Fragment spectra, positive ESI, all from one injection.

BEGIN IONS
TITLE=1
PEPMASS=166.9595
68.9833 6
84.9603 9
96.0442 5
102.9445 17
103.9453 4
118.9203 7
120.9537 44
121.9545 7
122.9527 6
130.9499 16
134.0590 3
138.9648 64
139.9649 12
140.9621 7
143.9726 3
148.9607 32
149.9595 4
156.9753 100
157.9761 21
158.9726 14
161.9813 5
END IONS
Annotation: Likely inorganic or metal-containing ion. RT 16 s.

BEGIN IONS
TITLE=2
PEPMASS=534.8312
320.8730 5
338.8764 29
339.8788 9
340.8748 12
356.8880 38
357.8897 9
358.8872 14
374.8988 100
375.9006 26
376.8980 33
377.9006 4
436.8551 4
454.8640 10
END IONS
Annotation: Likely inorganic or metal-containing ion. RT 17 s.

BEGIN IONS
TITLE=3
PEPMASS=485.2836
95.0862 9 C7H11+
98.9842 12 H4O4P+
99.0458 8
104.1078 15
109.1014 7 C8H13+
111.0822 6
123.0777 8
125.0013 7
137.0555 7
155.0102 17 C3H8O5P+
165.0580 6
179.1076 7 C11H15O2+
184.0744 10
189.0457 7
195.0999 6
197.0789 6
209.0801 18
223.0959 10 C12H15O4+
235.1268 8
237.1078 10
265.1107 6
291.1508 6
295.1593 8
313.2750 100 C19H37O3+
314.2763 25
335.1891 6
469.2910 6
483.2576 9
END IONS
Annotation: Probably LPG 16:0, C22H45O9P, as [M+H]+. This scan alone may not settle the call. RT 402 s.

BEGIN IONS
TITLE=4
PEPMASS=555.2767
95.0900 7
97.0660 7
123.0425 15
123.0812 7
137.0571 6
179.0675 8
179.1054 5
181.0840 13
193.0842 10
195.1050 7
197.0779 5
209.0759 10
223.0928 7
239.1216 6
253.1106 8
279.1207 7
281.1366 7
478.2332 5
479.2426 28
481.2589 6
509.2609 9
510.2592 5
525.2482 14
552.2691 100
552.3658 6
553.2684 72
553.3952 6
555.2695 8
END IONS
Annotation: Small ions: 123.0812 C8H11O+, 97.0660 C6H9O+. Formula: undetermined. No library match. RT 458 s.

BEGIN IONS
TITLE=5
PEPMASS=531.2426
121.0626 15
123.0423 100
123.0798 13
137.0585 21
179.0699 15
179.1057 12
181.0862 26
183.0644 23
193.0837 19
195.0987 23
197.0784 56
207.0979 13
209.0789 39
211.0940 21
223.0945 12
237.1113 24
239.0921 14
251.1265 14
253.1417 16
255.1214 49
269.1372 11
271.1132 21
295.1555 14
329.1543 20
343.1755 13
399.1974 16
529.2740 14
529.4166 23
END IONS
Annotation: Precursor loses C5H8O4 to 399.1974. Formula: undetermined. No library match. RT 569 s.

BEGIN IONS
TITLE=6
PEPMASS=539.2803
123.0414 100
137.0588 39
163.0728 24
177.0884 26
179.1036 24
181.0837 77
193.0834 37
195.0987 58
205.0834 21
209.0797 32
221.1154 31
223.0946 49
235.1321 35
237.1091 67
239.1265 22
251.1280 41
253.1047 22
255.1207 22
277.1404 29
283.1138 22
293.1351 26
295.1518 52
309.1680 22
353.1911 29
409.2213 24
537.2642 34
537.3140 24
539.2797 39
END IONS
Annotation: Candidate ion formulas, none certain: C26H44NaO10+, score 0.09. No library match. RT 724 s.

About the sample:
Source: Ceratotherium simum simum
Mass spectrometer: maXis
Preparation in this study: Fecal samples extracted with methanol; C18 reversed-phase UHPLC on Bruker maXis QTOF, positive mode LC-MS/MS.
Material: feces
Method: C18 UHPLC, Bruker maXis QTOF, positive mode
Extract: methanol
Dataset: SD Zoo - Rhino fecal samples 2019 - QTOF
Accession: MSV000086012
